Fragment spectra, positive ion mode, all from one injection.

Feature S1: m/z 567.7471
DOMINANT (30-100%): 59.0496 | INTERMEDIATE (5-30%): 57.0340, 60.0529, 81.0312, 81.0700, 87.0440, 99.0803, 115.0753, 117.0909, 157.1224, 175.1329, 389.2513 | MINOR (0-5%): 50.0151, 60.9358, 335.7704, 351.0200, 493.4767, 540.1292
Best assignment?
By mass alone: 157.1224 C9H17O2+, 117.0909 C6H13O2+, 115.0753 C6H11O2+, 99.0803 C6H11O+, 87.0440 C4H7O2+, 81.0700 C6H9+, 59.0496 C3H7O+. Retention 583 s.

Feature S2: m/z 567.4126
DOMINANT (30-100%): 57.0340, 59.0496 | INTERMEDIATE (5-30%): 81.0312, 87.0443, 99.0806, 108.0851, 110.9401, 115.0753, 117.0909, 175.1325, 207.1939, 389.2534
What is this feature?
By mass alone: 117.0909 C6H13O2+, 115.0753 C6H11O2+, 99.0806 C6H11O+, 87.0443 C4H7O2+, 59.0496 C3H7O+. Retention 582 s.

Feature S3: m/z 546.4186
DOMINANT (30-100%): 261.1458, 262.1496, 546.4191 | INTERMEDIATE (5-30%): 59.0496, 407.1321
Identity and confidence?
Ion formula probably C32H58NaO5+. The selected precursor is its M+1 isotope peak. (p = 0.53). Retention 574 s.

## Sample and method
Source given for the study: environmental samples
MS platform: Q Exactive
Preparation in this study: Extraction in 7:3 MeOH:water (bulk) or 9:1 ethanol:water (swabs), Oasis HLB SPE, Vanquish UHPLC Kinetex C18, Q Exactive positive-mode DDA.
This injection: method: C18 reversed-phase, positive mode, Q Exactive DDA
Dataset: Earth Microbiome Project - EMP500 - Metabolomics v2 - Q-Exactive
